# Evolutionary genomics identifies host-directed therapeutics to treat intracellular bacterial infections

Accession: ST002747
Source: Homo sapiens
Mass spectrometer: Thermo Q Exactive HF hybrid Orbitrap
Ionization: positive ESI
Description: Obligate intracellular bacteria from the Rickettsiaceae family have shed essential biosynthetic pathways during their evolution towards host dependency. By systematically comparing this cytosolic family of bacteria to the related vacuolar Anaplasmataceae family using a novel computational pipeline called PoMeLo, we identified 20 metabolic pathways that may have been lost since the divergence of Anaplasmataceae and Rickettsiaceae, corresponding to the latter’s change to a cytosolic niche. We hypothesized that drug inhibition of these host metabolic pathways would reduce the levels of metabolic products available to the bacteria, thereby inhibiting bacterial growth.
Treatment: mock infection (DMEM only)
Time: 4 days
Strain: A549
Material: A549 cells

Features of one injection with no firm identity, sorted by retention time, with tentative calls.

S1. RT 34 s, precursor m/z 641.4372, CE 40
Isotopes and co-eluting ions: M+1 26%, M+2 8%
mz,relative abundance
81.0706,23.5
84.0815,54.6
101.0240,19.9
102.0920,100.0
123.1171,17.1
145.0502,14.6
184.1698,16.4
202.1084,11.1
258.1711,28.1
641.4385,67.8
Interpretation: By mass alone: 123.1171 C9H15+, 102.0920 C5H12NO+, 101.0240 C4H5O3+, 84.0815 C5H10N+, 81.0706 C6H9+. Formula candidates: C34H61N2O9+ (80% of fragment height).

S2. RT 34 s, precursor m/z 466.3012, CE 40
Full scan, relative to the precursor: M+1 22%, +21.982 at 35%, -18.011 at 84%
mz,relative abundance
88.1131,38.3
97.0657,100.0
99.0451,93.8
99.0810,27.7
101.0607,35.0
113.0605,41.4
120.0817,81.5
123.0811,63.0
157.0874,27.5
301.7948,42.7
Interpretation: Formula candidates: C22H44NO9+ (58% of fragment height). If C22H44NO9+: assigned ions: 157.0874 C8H13O3+, 123.0811 C8H11O+, 113.0605 C6H9O2+, 101.0607 C5H9O2+, 99.0810 C6H11O+, 99.0451 C5H7O2+, 97.0657 C6H9O+.

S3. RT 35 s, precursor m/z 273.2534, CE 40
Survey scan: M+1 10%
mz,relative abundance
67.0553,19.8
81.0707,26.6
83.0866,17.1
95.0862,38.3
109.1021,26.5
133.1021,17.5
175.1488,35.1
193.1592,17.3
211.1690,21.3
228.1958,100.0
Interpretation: Best ion formula, uncertain: C15H33N2O2+. Another ion of the same compound would help confirm this.

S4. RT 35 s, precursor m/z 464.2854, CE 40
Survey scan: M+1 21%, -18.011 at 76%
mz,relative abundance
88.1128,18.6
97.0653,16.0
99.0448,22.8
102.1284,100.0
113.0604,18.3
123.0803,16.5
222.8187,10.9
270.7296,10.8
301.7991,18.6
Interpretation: Best ion formula, uncertain: C22H42NO9+. Another ion of the same compound would help confirm this.
Peak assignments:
- 88.1128 C5H14N+
- 97.0653 C6H9O+
- 99.0448 C5H7O2+
- 102.1284 C6H16N+
- 113.0604 C6H9O2+
- 123.0803 C8H11O+

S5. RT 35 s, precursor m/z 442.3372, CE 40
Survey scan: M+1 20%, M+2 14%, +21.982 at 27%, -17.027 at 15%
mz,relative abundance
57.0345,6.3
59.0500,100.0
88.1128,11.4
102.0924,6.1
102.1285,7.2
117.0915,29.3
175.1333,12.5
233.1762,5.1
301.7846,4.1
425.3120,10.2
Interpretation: [M+NH4]+ of C21H44O8, probably PPG (7), CC(O)COC(C)COC(C)COC(C)COC(C)COC(C)COC(C)CO. Likely class: Organooxygen compounds.
Ranked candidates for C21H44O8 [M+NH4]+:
- 83% PPG (7), CC(O)COC(C)COC(C)COC(C)COC(C)COC(C)COC(C)CO
- 3% CC(O)COCC(C)OCC(C)OCC(C)OCC(C)OCC(C)OCC(C)O
- 14% other
Peak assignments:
- 57.0345 C3H5O+
- 59.0500 C3H7O+
- 117.0915 C6H13O2+
- 175.1333 C9H19O3+
- 233.1762 C12H25O4+

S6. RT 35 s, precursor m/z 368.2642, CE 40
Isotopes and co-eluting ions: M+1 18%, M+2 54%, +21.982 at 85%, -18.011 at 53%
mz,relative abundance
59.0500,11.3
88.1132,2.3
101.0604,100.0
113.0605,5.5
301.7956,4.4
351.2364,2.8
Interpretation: Best ion formula, uncertain: C17H38NO7+.
Peak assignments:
- 59.0500 C3H7O+
- 101.0604 C5H9O2+
- 113.0605 C6H9O2+

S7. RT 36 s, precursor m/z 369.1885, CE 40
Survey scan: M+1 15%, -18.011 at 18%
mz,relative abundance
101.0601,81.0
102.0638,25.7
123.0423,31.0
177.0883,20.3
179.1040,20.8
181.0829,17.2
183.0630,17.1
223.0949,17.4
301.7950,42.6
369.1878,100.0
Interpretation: By mass alone: 101.0601 C5H9O2+.

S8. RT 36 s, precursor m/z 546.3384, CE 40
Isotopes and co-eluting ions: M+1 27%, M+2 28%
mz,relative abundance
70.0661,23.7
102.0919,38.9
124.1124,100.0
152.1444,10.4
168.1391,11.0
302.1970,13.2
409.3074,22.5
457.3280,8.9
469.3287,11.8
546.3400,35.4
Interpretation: By mass alone: 168.1391 C10H18NO+, 152.1444 C10H18N+, 124.1124 C8H14N+, 102.0919 C5H12NO+, 70.0661 C4H8N+.

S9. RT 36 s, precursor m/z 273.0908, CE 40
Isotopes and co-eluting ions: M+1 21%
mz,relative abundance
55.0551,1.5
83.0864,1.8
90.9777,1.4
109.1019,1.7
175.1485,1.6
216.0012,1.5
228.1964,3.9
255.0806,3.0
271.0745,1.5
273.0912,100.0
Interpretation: Best ion formula, uncertain: C19H13O2+. A better scan would help confirm this.

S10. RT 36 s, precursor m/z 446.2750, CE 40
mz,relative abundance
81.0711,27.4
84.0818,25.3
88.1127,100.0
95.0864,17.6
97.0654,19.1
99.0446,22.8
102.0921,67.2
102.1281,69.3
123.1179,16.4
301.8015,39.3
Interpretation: Best ion formula, uncertain: C22H40NO8+. A better scan would help confirm this. The spectrum may be mixed.
Peak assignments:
- 81.0711 C6H9+
- 95.0864 C7H11+
- 97.0654 C6H9O+
- 99.0446 C5H7O2+
- 123.1179 C9H15+

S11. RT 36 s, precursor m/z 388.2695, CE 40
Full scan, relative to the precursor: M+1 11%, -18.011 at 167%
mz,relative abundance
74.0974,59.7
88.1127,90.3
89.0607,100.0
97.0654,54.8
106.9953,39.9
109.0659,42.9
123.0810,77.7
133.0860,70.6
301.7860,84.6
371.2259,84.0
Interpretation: Best ion formula, uncertain: C20H38NO6+. The call may need more than this one scan.
Peak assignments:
- 89.0607 C4H9O2+
- 97.0654 C6H9O+
- 109.0659 C7H9O+
- 123.0810 C8H11O+
- 133.0860 C6H13O3+

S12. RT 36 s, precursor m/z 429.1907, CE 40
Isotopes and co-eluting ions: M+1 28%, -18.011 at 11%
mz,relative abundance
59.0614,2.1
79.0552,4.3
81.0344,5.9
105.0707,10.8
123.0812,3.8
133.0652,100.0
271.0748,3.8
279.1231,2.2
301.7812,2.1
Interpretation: Best ion formula, uncertain: C24H29O7+.
Peak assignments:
- 79.0552 C6H7+
- 81.0344 C5H5O+
- 105.0707 C8H9+
- 133.0652 C9H9O+

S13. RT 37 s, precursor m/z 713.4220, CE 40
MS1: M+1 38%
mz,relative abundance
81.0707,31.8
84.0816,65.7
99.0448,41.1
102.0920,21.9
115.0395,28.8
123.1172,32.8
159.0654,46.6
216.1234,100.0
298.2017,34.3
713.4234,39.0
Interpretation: Best ion formula, uncertain: C36H61N2O12+.
Peak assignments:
- 81.0707 C6H9+
- 84.0816 C5H10N+
- 99.0448 C5H7O2+
- 102.0920 C5H12NO+
- 115.0395 C5H7O3+
- 123.1172 C9H15+
- 159.0654 C7H11O4+
- 713.4234 precursor

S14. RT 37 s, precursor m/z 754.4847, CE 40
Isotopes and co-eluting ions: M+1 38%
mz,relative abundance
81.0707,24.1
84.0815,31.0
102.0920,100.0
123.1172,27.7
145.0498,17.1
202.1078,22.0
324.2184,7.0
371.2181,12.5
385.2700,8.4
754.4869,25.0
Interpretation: By mass alone: 123.1172 C9H15+, 102.0920 C5H12NO+, 84.0815 C5H10N+, 81.0707 C6H9+.

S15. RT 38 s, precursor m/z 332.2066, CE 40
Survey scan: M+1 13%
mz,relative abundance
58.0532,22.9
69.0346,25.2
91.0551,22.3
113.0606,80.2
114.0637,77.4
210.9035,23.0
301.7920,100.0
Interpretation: Best ion formula, uncertain: C16H30NO6+. Another ion of the same compound would help confirm this. Much of the strong signal is not assigned to this ion.

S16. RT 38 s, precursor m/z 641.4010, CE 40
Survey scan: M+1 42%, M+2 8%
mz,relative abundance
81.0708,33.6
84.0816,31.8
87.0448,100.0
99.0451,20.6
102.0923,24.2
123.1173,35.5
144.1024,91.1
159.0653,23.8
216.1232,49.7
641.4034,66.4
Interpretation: By mass alone: 144.1024 C7H14NO2+, 123.1173 C9H15+, 102.0923 C5H12NO+, 99.0451 C5H7O2+, 87.0448 C4H7O2+, 84.0816 C5H10N+, 81.0708 C6H9+.

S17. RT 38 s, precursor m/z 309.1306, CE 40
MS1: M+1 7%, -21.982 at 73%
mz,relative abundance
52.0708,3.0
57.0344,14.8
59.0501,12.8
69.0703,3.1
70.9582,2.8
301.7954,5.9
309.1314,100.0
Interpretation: By mass alone: 69.0703 C5H9+, 59.0501 C3H7O+, 57.0344 C3H5O+.

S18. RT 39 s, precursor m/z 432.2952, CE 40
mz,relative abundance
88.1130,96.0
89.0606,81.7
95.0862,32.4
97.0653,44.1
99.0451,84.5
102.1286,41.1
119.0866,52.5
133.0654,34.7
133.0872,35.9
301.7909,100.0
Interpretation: By mass alone: 133.0872 C6H13O3+, 119.0866 C9H11+, 102.1286 C6H16N+, 99.0451 C5H7O2+, 97.0653 C6H9O+, 95.0862 C7H11+, 89.0606 C4H9O2+, 88.1130 C5H14N+. The spectrum may be mixed.

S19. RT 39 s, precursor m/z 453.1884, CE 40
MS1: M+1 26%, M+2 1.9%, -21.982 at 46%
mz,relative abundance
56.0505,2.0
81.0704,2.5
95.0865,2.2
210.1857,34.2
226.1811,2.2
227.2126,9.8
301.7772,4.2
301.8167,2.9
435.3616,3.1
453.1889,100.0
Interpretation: Ion formula C24H30NaO7+; adduct and structure open. Another ion of the same compound would help confirm this.

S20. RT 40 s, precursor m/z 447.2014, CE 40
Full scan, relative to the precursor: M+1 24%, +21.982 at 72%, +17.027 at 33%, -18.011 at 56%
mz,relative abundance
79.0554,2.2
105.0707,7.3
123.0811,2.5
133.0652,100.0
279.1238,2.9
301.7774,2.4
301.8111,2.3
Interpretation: Ion C24H31O8+, likely [M+H]+ of C24H30O8; structure open. Likely class: Benzene and substituted derivatives.
Peak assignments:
- 105.0707 C8H9+
- 133.0652 C9H9O+

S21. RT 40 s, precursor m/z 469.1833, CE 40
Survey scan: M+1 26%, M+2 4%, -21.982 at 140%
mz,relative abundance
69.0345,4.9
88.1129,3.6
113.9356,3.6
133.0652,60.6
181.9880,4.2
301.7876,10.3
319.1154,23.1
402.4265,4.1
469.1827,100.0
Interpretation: By mass alone: 133.0652 C9H9O+, 88.1129 C5H14N+, 69.0345 C4H5O+.

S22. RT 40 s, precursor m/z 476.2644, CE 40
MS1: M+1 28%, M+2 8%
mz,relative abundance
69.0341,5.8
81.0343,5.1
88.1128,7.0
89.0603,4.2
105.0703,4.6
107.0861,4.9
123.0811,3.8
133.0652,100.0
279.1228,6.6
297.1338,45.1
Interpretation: Best ion formula, uncertain: C26H38NO7+.
Peak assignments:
- 69.0341 C4H5O+
- 81.0343 C5H5O+
- 105.0703 C8H9+
- 107.0861 C8H11+
- 133.0652 C9H9O+

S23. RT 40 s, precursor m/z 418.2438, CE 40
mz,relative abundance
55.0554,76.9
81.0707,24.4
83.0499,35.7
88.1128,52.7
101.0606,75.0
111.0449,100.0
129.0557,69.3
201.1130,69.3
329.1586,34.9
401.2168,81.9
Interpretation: Best ion formula, uncertain: C20H36NO8+. The spectrum may be mixed.
Peak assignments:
- 55.0554 C4H7+
- 81.0707 C6H9+
- 83.0499 C5H7O+
- 88.1128 C5H14N+
- 101.0606 C5H9O2+
- 111.0449 C6H7O2+
- 129.0557 C6H9O3+
- 201.1130 C10H17O4+

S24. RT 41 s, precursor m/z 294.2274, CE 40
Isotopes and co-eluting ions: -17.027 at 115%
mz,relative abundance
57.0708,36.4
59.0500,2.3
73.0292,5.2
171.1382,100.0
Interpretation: Ion C14H32NO5+, likely [M+NH4]+ of C14H28O5; structure open. Much of the strong signal is not assigned to this ion.

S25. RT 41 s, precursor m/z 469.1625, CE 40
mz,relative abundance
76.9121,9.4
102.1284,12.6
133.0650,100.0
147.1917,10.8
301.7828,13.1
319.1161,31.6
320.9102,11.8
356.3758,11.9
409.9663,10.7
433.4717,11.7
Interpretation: Ion formula C24H30KO7+; adduct and structure open. Another ion of the same compound would help confirm this. The spectrum may be mixed.

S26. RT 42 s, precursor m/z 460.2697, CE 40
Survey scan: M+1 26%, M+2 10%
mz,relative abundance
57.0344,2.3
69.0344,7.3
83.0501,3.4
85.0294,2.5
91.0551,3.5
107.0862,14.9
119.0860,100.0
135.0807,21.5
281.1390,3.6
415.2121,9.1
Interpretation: Best ion formula, uncertain: C26H38NO6+. A better scan would help confirm this.
Peak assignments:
- 69.0344 C4H5O+
- 107.0862 C8H11+
- 119.0860 C9H11+
- 135.0807 C9H11O+

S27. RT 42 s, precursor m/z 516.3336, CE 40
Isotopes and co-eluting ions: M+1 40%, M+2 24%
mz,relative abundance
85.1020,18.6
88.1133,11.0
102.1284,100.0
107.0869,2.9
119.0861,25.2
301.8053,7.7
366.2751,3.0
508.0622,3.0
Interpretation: By mass alone: 119.0861 C9H11+, 102.1284 C6H16N+, 85.1020 C6H13+.

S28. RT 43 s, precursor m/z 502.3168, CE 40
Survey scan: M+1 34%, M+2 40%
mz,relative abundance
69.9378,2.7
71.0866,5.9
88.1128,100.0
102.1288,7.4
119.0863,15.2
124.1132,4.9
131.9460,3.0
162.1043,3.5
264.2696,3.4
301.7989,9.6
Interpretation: Formula candidates: C29H44NO6+ (63% of fragment height). If C29H44NO6+: fragment formulas: 119.0863 C9H11+, 71.0866 C5H11+.

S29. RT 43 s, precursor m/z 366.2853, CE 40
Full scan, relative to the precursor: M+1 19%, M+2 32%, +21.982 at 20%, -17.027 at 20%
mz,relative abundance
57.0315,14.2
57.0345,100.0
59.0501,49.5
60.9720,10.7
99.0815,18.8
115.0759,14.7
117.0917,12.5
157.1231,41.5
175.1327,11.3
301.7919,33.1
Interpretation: Best ion formula, uncertain: C18H40NO6+.
Peak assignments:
- 57.0345 C3H5O+
- 59.0501 C3H7O+
- 99.0815 C6H11O+
- 115.0759 C6H11O2+
- 117.0917 C6H13O2+
- 157.1231 C9H17O2+

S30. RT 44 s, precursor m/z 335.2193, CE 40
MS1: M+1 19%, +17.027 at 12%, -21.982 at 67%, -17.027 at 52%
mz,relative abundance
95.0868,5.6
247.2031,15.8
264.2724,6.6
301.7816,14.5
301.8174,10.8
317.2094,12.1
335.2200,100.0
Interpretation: Best ion formula, uncertain: C18H32NaO4+. A better scan would help confirm this.

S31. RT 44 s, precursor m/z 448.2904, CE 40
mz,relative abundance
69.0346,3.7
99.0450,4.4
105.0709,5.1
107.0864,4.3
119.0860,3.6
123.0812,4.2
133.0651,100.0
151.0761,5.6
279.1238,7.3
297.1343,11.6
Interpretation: Best ion formula, uncertain: C22H42NO8+. A better scan would help confirm this. The spectrum may be mixed.
Peak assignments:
- 99.0450 C5H7O2+
- 105.0709 C8H9+
- 107.0864 C8H11+
- 123.0812 C8H11O+
- 133.0651 C9H9O+
- 151.0761 C9H11O2+

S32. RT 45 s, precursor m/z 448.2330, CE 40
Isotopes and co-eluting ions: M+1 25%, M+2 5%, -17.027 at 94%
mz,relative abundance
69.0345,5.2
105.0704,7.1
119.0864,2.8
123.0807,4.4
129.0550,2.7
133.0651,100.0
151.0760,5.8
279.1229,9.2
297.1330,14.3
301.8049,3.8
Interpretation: Ion C24H34NO7+, likely [M+NH4]+ of C24H30O7; structure open. Likely class: Benzene and substituted derivatives.
Peak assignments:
- 69.0345 C4H5O+
- 105.0704 C8H9+
- 123.0807 C8H11O+
- 133.0651 C9H9O+
- 151.0760 C9H11O2+

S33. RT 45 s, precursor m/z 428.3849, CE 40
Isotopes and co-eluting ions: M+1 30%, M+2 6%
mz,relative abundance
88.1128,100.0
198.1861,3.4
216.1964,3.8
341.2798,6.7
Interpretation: By mass alone: 88.1128 C5H14N+. Formula candidates: C24H50N3O3+ (75% of fragment height). The first would be C24H49N3O3 as [M+H]+.

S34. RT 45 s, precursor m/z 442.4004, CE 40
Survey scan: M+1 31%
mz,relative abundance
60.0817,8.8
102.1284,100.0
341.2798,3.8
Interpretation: Formula candidates: C25H52N3O3+ (89% of fragment height). The first would be C25H51N3O3 as [M+H]+. If C25H52N3O3+: fragments: 102.1284 C6H16N+, 60.0817 C3H10N+.
